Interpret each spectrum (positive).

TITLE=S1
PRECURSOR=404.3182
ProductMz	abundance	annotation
97.065	11	C6H9O+
99.046	4
109.067	4
109.102	6	C8H13+
113.063	4
115.079	4
119.086	8	C9H11+
120.082	100	C8H10N+
121.065	19	C8H9O+
121.085	14
123.043	9
123.081	12	C8H11O+
131.049	5	C9H7O+
133.101	7	C10H13+
137.102	6
149.062	6	C9H9O2+
151.081	4
163.075	5
166.087	45	C9H12NO2+
169.089	8
193.119	4
237.113	7
349.159	4
404.323	12	C25H42NO3+ (precursor)
Likely Phe-C16:0, CCCCCCCCCCCCCCCC(=O)NC(Cc1ccccc1)C(=O)O or a close isomer (C25H41NO3, [M+H]+). Observed at 8.8 min.
Chance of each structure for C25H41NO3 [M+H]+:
Phe-C16:0, CCCCCCCCCCCCCCCC(=O)NC(Cc1ccccc1)C(=O)O 0.77
none of these 0.23

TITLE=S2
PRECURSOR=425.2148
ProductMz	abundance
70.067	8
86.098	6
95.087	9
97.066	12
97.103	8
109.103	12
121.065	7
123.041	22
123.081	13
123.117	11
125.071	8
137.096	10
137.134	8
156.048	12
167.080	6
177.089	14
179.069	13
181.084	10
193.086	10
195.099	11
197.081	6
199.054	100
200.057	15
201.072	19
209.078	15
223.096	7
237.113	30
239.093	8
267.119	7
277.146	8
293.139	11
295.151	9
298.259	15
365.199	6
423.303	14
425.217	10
By mass alone: 137.134 C10H17+, 109.103 C8H13+, 97.103 C7H13+, 97.066 C6H9O+, 95.087 C7H11+, 86.098 C5H12N+. Formula: undetermined. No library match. Observed at 9.3 min.

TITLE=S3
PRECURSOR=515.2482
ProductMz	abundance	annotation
86.099	14
99.044	13	C5H7O2+
121.063	12	C6H7N3+•
123.042	100
123.082	22	C8H11O+
137.058	43
151.073	12
164.079	12
165.053	13
169.087	14	C9H13O3+
179.068	27
179.108	19	C11H15O2+
181.083	41
193.085	25	C7H9N6O+
195.067	13
195.101	27	C7H11N6O+
197.079	52
207.098	13
209.080	43	C7H9N6O2+
211.095	13
223.094	22
235.133	16	C10H15N6O+
237.111	54
251.087	15
253.106	12
255.122	19
267.122	22
271.116	30
283.122	14	C15H15N4O2+
293.139	13
295.155	14
311.148	15
325.164	16
329.170	15	C10H25N4O8+
513.261	19
515.242	19
Ion formula probably C21H35N6O9+. The call may need more than this one scan. Observed at 9.9 min.

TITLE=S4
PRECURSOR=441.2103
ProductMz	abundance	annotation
97.066	19	C6H9O+
109.102	13	C8H13+
121.063	33	C6H10NaO+
123.043	100	C5H8NaO2+
123.081	32	C8H11O+
123.118	17	C9H15+
125.022	20	C4H6NaO3+
125.096	14	C8H13O+
137.057	29	C6H10NaO2+
138.066	14
139.075	22	C6H12NaO2+
151.148	16	C11H19+
163.077	13	C10H11O2+
165.055	15	C9H9O3+
179.071	31	C10H11O3+
179.107	21	C9H16NaO2+
181.086	19	C10H13O3+
193.084	45	C9H14NaO3+
195.101	33	C9H16NaO3+
197.079	43	C8H14NaO4+
209.081	57	C9H14NaO4+
223.096	30	C10H16NaO4+
235.097	18
235.130	18
237.111	69	C11H18NaO4+
251.124	28
253.104	33
255.120	27
267.122	18	C12H20NaO5+
279.156	17
293.135	16
295.153	26	C14H24NaO5+
311.148	23	C14H24NaO6+
439.205	19
439.230	22
441.210	18
C20H34NaO9+; most likely C20H34O9 as [M+Na]+. No structure assigned. A better scan would help confirm this. Observed at 10.2 min.

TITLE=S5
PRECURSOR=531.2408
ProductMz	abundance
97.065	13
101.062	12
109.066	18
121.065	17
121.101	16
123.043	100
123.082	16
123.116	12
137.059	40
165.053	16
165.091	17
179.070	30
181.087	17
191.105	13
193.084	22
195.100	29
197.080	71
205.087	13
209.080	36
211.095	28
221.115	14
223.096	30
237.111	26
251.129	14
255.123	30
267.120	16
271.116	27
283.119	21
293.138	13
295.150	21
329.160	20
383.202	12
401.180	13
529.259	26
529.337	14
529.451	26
By mass alone: 123.082 C8H11O+. Formula: undetermined. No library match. Observed at 10.3 min.

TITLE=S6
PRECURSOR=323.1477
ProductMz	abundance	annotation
83.085	7	C6H11+
95.085	10
108.057	7
111.080	12	C5H12NaO+
119.085	12
121.065	7	C8H9O+
121.102	20	C9H13+
123.046	8	C7H7O2+
123.081	27	C8H11O+
124.086	10
137.096	17	C9H13O+
138.067	8
139.038	9	C5H8NaO3+
139.074	11	C6H12NaO2+
151.114	8	C10H15O+
173.132	11
177.091	10	C9H14NaO2+
179.070	11
179.104	8
191.069	22	C9H12NaO3+
193.085	18	C9H14NaO3+
219.101	9	C11H16NaO3+
219.135	14
235.132	28	C12H20NaO3+
237.108	8
251.093	7
261.110	9	C13H18NaO4+
263.160	8
265.104	54
267.124	13
275.166	7
277.143	7	C14H22NaO4+
321.137	8
321.170	25
321.205	11
323.148	100	C15H24NaO6+ (precursor)
Ion formula probably C15H24NaO6+. The call may need more than this one scan. Observed at 10.3 min.

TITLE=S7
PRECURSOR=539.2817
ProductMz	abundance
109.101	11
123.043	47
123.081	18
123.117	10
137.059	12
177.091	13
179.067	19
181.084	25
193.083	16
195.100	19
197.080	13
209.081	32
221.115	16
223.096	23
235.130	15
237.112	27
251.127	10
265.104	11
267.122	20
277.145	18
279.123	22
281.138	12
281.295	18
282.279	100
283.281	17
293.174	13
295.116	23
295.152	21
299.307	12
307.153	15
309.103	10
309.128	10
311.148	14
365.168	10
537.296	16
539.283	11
By mass alone: 123.117 C9H15+. Formula: undetermined. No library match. Observed at 10.3 min.

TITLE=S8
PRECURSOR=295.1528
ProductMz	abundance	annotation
81.071	7	C6H9+
95.087	13	C7H11+
97.066	11	C6H9O+
105.070	12	C8H9+
107.083	10
109.066	9	C7H9O+
109.102	12	C8H13+
111.046	7	C6H7O2+
111.081	8	C7H11O+
119.086	8	C9H11+
121.103	7	C9H13+
123.043	24	C5H8NaO2+
123.082	18	C8H11O+
133.103	9	C10H13+
137.059	12	C6H10NaO2+
137.097	24	C9H13O+
137.134	8	C10H17+
139.075	12	C6H12NaO2+
151.116	9
161.131	7
163.077	11
165.089	7	C8H14NaO2+
173.135	6	C13H17+
179.069	100	C8H12NaO3+
179.106	10	C9H16NaO2+
180.073	7
195.103	19	C11H15O3+
207.099	9	C10H16NaO3+
221.113	9
235.096	27	C11H16NaO4+
235.131	15	C12H20NaO3+
237.111	99	C11H18NaO4+
249.110	7	C12H18NaO4+
293.134	30
293.171	14
295.149	20
Ion formula probably C14H24NaO5+. A better scan would help confirm this. Observed at 10.3 min.
Chance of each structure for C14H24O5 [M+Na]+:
1,2-bis[(4S)-2,2-dimethyl-1,3-dioxolan-4-yl]but-3-en-2-ol, C=CC(O)(CC1COC(C)(C)O1)C1COC(C)(C)O1 0.10
none of these 0.90

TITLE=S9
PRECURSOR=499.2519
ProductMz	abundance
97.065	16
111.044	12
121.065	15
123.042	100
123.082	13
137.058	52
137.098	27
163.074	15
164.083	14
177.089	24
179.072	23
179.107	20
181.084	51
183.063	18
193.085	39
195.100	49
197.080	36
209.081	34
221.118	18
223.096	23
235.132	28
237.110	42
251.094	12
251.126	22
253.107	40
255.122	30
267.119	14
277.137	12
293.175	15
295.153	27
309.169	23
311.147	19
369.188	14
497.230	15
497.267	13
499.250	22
By mass alone: 137.098 C9H13O+. Candidate ion formulas, none certain: C23H40NaO10+ 0.10. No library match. Observed at 10.4 min.

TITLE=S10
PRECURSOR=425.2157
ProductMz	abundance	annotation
95.086	28	C7H11+
121.102	24	C9H13+
123.042	85	C5H8NaO2+
123.081	26	C8H11O+
123.118	20	C9H15+
137.059	28	C6H10NaO2+
137.098	24	C9H13O+
149.136	18
151.077	20	C9H11O2+
163.075	25	C8H12NaO2+
177.090	21	C9H14NaO2+
179.069	25	C8H12NaO3+
179.106	16	C9H16NaO2+
181.085	31	C8H14NaO3+
183.064	17	C7H12NaO4+
193.085	47	C9H14NaO3+
195.100	47	C9H16NaO3+
209.080	49	C9H14NaO4+
219.101	19	C11H16NaO3+
221.115	20
223.097	17
235.132	37	C12H20NaO3+
237.112	100	C11H18NaO4+
238.115	19
239.089	17
251.091	20	C11H16NaO5+
253.102	18
255.122	20	C11H20NaO5+
267.118	18
277.143	20	C14H22NaO4+
293.135	25
295.154	30
351.178	16	C17H28NaO6+
423.201	26
423.236	22
425.216	37	C20H34NaO8+ (precursor)
C20H34NaO8+; most likely C20H34O8 as [M+Na]+. No structure assigned. Observed at 10.5 min.

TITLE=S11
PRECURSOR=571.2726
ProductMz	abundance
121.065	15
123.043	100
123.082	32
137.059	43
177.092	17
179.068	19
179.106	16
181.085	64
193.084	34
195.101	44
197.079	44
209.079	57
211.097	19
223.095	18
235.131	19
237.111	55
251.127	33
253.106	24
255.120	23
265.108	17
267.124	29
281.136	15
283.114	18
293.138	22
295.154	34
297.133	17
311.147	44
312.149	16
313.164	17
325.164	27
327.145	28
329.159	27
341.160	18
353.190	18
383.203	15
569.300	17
Formula: undetermined. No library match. Observed at 10.5 min.

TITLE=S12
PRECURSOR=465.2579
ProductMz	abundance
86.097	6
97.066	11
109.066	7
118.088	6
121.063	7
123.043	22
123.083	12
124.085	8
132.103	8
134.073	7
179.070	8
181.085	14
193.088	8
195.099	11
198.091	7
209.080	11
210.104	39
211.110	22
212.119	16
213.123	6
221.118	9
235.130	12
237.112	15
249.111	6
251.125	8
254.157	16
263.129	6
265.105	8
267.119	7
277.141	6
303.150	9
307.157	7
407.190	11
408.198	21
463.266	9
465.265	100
By mass alone: 118.088 C5H12NO2+, 109.066 C7H9O+, 86.097 C5H12N+. Formula: undetermined. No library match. Observed at 10.6 min.

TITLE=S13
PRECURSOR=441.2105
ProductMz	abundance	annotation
95.087	17	C7H11+
107.086	20	C8H11+
109.102	14	C8H13+
113.061	14	C6H9O2+
121.066	28	C8H9O+
121.103	20
123.042	100	C5H8NaO2+
123.082	30	C8H11O+
125.024	14	C6H5O3+
137.060	48	C8H9O2+
139.036	14
139.077	22	C8H11O2+
151.147	14
163.075	17	C8H12NaO2+
165.056	16	C9H9O3+
165.087	16
179.069	49	C8H12NaO3+
179.105	18	C9H16NaO2+
181.085	36	C8H14NaO3+
193.084	45	C9H14NaO3+
195.099	35	C9H16NaO3+
197.079	25	C8H14NaO4+
209.080	37	C9H14NaO4+
223.096	35	C10H16NaO4+
235.132	28	C12H20NaO3+
237.111	71	C11H18NaO4+
239.090	15	C10H16NaO5+
251.093	17	C11H16NaO5+
251.126	35	C12H20NaO4+
253.105	22	C11H18NaO5+
267.123	22
283.114	20
293.139	19	C14H22NaO5+
295.155	36	C14H24NaO5+
311.147	19	C14H24NaO6+
439.230	39
C20H34NaO9+; most likely C20H34O9 as [M+Na]+. No structure assigned. Observed at 10.7 min.

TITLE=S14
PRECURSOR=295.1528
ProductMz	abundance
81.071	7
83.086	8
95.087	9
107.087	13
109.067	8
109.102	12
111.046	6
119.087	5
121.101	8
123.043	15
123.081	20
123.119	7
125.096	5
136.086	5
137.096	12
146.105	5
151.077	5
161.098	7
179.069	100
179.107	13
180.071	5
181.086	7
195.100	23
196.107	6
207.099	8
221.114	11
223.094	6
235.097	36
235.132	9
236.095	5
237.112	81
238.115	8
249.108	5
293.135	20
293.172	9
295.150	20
Ion formula probably C16H23O5+. The call may need more than this one scan. Observed at 10.9 min.

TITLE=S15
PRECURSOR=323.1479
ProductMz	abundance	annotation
81.071	8	C6H9+
95.087	11	C7H11+
97.066	12	C6H9O+
109.102	19	C8H13+
111.079	7	C5H12NaO+
121.102	8	C9H13+
123.043	19	C5H8NaO2+
123.082	14	C8H11O+
133.104	13
137.059	14	C6H10NaO2+
137.097	26	C9H13O+
139.076	9	C8H11O2+
151.111	9	C8H16NaO+
159.084	8
161.098	9	C11H13O+
163.112	8	C11H15O+
171.121	7
175.113	8	C12H15O+
177.090	13	C9H14NaO2+
179.069	10	C8H12NaO3+
179.105	11	C9H16NaO2+
183.063	9
191.071	20
193.084	17	C9H14NaO3+
209.078	16
219.098	8
223.094	9
233.149	12
235.132	21	C12H20NaO3+
263.161	11
265.106	57	C12H18NaO5+
265.141	9	C13H22NaO4+
267.119	10
321.124	19
321.165	17
323.146	100	C15H24NaO6+ (precursor)
Ion formula probably C15H24NaO6+. Observed at 10.9 min.

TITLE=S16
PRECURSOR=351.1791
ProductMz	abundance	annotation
97.064	12	C4H10NaO+
107.087	10	C8H11+
109.069	12
121.066	11	C8H9O+
123.043	31	C5H8NaO2+
123.083	37
123.117	11	C9H15+
137.058	15	C6H10NaO2+
137.097	12	C9H13O+
163.078	10
177.091	12	C9H14NaO2+
179.070	40
181.084	10	C8H14NaO3+
193.084	32	C9H14NaO3+
195.101	12	C9H16NaO3+
209.077	19
221.114	17
223.095	15	C10H16NaO4+
233.114	20
235.094	78	C11H16NaO4+
235.132	12	C12H20NaO3+
236.101	12
236.136	9
237.112	35	C11H18NaO4+
247.130	11
249.146	9	C13H22NaO3+
291.121	32	C14H20NaO5+
291.156	19
291.227	9
293.138	100	C14H22NaO5+
294.139	13
295.153	17	C14H24NaO5+
349.161	19
349.199	33
349.233	15
351.179	67	C17H28NaO6+ (precursor)
C17H28NaO6+; most likely C17H28O6 as [M+Na]+. No structure assigned. Observed at 10.9 min.

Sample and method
Species named by the depositors: Homo sapiens
Mass spectrometer: maXis
Preparation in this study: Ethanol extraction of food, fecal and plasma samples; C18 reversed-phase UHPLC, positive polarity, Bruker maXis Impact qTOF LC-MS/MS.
Extract: ethanol
Material: pork.salami
Method: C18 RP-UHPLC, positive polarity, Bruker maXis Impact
Data set: CIAO C18-LC-MS/MS Positive Polarity
Tags: fecal, plasma, food
